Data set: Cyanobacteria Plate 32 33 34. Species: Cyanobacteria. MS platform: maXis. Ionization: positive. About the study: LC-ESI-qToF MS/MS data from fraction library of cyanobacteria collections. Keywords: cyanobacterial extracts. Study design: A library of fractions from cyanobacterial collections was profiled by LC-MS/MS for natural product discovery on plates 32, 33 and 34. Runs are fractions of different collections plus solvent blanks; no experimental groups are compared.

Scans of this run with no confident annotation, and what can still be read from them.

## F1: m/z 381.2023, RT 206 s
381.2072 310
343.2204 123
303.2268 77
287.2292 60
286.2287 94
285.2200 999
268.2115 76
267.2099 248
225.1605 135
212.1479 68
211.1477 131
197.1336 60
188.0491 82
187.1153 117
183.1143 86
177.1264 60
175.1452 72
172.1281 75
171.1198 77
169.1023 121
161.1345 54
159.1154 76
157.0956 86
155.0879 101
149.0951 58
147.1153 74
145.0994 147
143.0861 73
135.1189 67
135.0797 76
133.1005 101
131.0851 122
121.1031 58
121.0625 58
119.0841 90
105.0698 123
Ion formula probably C22H30NaO4+. This scan alone may not settle the call.
Assigned peaks: m/z 381.2072 C22H30NaO4+ (precursor); m/z 211.1477 C16H19+; m/z 197.1336 C15H17+; m/z 177.1264 C12H17O+; m/z 149.0951 C10H13O+; m/z 143.0861 C11H11+; m/z 135.0797 C9H11O+; m/z 133.1005 C10H13+; m/z 131.0851 C10H11+; m/z 121.0625 C6H10NaO+; m/z 105.0698 C8H9+

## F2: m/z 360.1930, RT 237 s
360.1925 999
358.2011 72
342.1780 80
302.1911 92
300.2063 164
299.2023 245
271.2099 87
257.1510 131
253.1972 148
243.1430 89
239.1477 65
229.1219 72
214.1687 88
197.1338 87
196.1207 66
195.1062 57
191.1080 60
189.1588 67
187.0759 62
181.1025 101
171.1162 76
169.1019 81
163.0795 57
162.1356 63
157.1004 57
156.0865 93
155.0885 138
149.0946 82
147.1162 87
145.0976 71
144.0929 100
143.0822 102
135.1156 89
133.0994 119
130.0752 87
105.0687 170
By mass alone: 171.1162 C13H15+, 169.1019 C13H13+, 157.1004 C12H13+, 147.1162 C11H15+. Formula: undetermined. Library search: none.

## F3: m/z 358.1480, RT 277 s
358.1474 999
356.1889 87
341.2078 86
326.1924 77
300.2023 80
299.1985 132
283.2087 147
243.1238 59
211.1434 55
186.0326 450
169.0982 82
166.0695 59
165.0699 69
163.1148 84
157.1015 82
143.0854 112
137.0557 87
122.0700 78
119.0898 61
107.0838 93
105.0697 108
By mass alone: 157.1015 C12H13+, 143.0854 C11H11+, 105.0697 C8H9+. Formula: undetermined. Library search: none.

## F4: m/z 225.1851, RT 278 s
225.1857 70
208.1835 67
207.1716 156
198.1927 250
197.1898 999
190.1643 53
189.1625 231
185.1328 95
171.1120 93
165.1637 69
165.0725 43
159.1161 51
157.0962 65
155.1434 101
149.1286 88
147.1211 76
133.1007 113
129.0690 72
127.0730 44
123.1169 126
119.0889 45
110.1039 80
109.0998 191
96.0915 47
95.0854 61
Ion formula probably C14H25O2+. This spectrum alone may not be enough to confirm it.
Assigned peaks: m/z 225.1857 C14H25O2+ (precursor); m/z 197.1898 C13H25O+; m/z 189.1625 C14H21+; m/z 165.1637 C12H21+; m/z 159.1161 C12H15+; m/z 155.1434 C10H19O+; m/z 123.1169 C9H15+; m/z 95.0854 C7H11+

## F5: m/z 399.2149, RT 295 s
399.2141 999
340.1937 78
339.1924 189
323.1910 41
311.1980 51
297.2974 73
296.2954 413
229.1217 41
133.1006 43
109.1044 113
Ion formula probably C22H32NaO5+.

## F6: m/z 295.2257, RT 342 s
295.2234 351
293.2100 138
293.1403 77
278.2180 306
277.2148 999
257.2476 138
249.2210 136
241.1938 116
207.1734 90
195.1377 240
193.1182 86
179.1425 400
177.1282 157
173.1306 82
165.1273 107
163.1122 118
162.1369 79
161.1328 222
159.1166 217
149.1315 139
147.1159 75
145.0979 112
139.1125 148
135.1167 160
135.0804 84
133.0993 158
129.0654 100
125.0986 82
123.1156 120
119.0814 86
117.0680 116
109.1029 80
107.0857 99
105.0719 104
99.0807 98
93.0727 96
Ion formula probably C18H31O3+.
Assigned peaks: m/z 295.2234 C18H31O3+ (precursor); m/z 277.2148 C18H29O2+; m/z 249.2210 C17H29O+; m/z 241.1938 C18H25+; m/z 207.1734 C14H23O+; m/z 195.1377 C12H19O2+; m/z 179.1425 C12H19O+; m/z 177.1282 C12H17O+; m/z 165.1273 C11H17O+; m/z 163.1122 C11H15O+; m/z 161.1328 C12H17+; m/z 159.1166 C12H15+; m/z 149.1315 C11H17+; m/z 147.1159 C11H15+; m/z 139.1125 C9H15O+; m/z 135.1167 C10H15+; m/z 135.0804 C9H11O+; m/z 107.0857 C8H11+; m/z 99.0807 C6H11O+

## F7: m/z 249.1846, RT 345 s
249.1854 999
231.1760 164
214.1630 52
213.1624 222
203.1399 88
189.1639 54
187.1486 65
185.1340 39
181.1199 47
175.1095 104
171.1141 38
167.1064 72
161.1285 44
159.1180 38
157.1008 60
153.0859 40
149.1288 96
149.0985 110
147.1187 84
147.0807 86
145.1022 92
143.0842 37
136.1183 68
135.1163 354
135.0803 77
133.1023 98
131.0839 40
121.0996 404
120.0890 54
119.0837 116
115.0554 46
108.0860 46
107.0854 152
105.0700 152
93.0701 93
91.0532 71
Mass differences fit 2 H2O to 213.1624, C2H4O2 to 189.1639. By mass alone: 135.1163 C10H15+, 107.0854 C8H11+, 105.0700 C8H9+, 93.0701 C7H9+. Formula: undetermined. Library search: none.

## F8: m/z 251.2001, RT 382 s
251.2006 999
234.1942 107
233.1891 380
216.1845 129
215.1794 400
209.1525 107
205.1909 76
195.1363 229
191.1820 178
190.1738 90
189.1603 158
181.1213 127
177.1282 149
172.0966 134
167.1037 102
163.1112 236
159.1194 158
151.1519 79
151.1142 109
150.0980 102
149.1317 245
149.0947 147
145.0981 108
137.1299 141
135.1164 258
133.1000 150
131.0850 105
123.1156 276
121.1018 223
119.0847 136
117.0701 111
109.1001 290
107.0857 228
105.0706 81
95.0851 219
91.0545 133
A weak lead: FA 16:3, C16H26O2, [M+H]+.
Assigned peaks: m/z 251.2006 C16H27O2+ (precursor); m/z 233.1891 C16H25O+; m/z 215.1794 C16H23+; m/z 209.1525 C13H21O2+; m/z 181.1213 C11H17O2+; m/z 177.1282 C12H17O+; m/z 163.1112 C11H15O+; m/z 149.1317 C11H17+; m/z 135.1164 C10H15+; m/z 133.1000 C10H13+; m/z 131.0850 C10H11+; m/z 121.1018 C9H13+; m/z 119.0847 C9H11+; m/z 117.0701 C9H9+; m/z 109.1001 C8H13+; m/z 107.0857 C8H11+; m/z 105.0706 C8H9+; m/z 95.0851 C7H11+; m/z 91.0545 C7H7+

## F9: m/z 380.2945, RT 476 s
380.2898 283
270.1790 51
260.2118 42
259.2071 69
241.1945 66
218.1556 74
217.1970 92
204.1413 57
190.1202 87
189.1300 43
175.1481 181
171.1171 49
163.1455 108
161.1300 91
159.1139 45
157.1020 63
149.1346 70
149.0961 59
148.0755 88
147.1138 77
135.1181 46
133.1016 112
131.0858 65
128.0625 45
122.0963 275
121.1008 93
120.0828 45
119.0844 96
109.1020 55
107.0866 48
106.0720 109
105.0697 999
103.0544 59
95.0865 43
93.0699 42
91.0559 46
A weak lead: FA 18:4 amide of phenethylamine, C26H37NO, [M+H]+.
Assigned peaks: m/z 259.2071 C18H27O+; m/z 241.1945 C18H25+; m/z 175.1481 C13H19+; m/z 171.1171 C13H15+; m/z 157.1020 C12H13+; m/z 149.0961 C10H13O+; m/z 148.0755 C9H10NO+; m/z 133.1016 C10H13+; m/z 131.0858 C10H11+; m/z 122.0963 C8H12N+; m/z 121.1008 C9H13+; m/z 119.0844 C9H11+; m/z 109.1020 C8H13+; m/z 105.0697 C8H9+; m/z 103.0544 C8H7+; m/z 95.0865 C7H11+; m/z 93.0699 C7H9+
